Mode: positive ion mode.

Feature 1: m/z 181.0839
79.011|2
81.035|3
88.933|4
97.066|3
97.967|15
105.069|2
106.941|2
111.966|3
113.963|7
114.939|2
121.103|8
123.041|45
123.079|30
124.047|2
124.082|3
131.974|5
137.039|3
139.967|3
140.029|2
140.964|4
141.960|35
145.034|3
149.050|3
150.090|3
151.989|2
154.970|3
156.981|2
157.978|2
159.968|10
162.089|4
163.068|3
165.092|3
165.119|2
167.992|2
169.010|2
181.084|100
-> Best ion formula, uncertain: C8H14NaO3+. This scan alone may not settle the call. tR 0.6 min.

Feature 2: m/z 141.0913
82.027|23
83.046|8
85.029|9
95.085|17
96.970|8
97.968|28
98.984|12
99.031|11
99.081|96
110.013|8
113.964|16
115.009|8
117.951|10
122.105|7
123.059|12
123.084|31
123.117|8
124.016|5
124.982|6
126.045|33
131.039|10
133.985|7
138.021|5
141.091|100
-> Composition C8H13O2+; not identified further. tR 0.6 min.

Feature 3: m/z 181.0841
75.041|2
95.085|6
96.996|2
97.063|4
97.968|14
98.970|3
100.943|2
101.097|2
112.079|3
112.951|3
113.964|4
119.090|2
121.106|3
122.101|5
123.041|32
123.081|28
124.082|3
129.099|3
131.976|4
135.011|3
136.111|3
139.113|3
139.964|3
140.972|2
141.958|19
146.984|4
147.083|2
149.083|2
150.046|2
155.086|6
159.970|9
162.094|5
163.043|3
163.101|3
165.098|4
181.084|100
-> Best ion formula, uncertain: C8H14NaO3+. tR 0.6 min.

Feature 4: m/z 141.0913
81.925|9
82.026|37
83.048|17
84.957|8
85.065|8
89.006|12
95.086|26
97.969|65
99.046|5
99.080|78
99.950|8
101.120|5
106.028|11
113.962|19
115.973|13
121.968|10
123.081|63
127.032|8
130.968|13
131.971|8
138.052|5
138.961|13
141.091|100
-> Composition C8H13O2+; not identified further. tR 0.6 min.

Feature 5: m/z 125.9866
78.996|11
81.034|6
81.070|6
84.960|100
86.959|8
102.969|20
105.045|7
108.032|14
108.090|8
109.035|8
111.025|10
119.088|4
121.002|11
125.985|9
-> Likely inorganic or metal-containing ion. This scan alone may not settle the call. tR 0.6 min.

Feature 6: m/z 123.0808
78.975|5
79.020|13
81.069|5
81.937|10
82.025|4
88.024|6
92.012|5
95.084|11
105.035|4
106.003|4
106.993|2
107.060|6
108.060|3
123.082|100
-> Best ion formula, uncertain: C8H11O+. tR 0.6 min.

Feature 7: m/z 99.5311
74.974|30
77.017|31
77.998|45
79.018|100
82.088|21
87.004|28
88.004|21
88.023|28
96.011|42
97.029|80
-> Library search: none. No formula scored well. tR 0.6 min.

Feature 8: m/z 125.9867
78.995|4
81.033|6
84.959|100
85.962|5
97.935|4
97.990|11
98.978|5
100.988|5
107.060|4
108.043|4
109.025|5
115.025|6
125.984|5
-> Likely inorganic or metal-containing ion. This scan alone may not settle the call. tR 0.6 min.

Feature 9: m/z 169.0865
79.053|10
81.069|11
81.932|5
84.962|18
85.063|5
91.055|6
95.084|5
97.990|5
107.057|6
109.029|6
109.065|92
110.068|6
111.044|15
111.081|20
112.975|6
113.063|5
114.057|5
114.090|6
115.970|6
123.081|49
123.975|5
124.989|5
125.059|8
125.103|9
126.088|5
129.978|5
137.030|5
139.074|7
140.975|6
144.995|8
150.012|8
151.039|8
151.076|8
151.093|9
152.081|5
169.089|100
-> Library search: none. Ranked ion formulas (unconfirmed): C9H13O3+ 0.89. If right, neutral C9H12O3, [M+H]+. Under C9H13O3+: assigned ions: 151.076 C9H11O2+, 123.081 C8H11O+, 111.081 C7H11O+, 111.044 C6H7O2+, 109.065 C7H9O+, 109.029 C6H5O2+, 91.055 C7H7+, 81.069 C6H9+. Neutral losses: CH2O2 to 123.081, C2H4O2 to 109.065. tR 0.6 min.

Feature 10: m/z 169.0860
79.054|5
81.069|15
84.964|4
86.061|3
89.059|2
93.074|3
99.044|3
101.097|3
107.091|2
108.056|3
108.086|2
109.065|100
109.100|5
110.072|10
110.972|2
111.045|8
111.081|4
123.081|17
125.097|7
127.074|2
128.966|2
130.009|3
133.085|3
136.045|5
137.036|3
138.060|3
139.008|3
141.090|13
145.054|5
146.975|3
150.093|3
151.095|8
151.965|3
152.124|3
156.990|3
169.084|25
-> C9H13O3+; most likely C9H12O3 as [M+H]+. No structure assigned. tR 0.6 min.
Peak assignments: 125.097 C8H13O+ (loss of CO2) | 123.081 C8H11O+ (loss of CH2O2) | 111.045 C6H7O2+ (loss of C3H6O) | 109.065 C7H9O+ (loss of C2H4O2) | 81.069 C6H9+ (loss of C3H4O3) | 79.054 C6H7+ (loss of C3H6O3)

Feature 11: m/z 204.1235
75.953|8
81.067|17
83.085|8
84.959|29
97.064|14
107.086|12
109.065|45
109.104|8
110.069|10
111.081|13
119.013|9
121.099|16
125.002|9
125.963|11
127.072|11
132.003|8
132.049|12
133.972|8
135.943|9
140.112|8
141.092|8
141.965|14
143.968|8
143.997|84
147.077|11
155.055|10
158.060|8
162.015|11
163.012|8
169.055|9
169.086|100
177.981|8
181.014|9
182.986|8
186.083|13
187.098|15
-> Composition C9H18NO4+; not identified further. Some main peaks are unassigned, so the spectrum may be mixed. tR 0.6 min.

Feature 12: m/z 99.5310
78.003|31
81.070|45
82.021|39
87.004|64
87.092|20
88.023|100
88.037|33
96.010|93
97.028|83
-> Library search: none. No formula scored well. tR 0.6 min.

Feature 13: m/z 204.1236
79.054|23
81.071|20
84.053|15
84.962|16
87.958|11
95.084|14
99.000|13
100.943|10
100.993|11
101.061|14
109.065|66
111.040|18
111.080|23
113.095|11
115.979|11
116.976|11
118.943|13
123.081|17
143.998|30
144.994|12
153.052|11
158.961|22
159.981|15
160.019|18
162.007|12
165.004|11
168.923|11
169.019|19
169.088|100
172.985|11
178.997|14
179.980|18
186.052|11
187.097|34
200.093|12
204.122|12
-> Composition C9H18NO4+; not identified further. Some main peaks are unassigned, so the spectrum may be mixed. tR 0.6 min.

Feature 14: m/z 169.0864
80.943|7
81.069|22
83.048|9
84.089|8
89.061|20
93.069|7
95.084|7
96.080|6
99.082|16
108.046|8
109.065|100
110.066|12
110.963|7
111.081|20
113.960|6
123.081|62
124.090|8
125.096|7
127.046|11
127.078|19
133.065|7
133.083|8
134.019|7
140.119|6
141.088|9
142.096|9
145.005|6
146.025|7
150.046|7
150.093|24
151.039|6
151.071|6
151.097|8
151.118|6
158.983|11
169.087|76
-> C9H13O3+; most likely C9H12O3 as [M+H]+. No structure assigned. tR 0.7 min.
Peak assignments: 169.087 precursor | 133.065 C9H9O+ (loss of 2 H2O) | 125.096 C8H13O+ (loss of CO2) | 123.081 C8H11O+ (loss of CH2O2) | 111.081 C7H11O+ (loss of C2H2O2) | 109.065 C7H9O+ (loss of C2H4O2) | 93.069 C7H9+ (loss of C2H4O3) | 81.069 C6H9+ (loss of C3H4O3)

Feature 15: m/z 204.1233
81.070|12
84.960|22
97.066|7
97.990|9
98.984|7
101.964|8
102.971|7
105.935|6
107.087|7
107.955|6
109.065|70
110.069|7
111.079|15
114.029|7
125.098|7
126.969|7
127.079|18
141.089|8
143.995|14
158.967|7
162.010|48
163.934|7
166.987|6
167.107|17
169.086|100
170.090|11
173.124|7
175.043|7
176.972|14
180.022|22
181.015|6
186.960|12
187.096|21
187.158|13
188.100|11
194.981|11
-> Composition C9H18NO4+; not identified further. tR 0.7 min.

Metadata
Instrument: maXis
Run type: blank
Method: maXis
Study: UCSF E lenta cultures of 30 isolates
Repository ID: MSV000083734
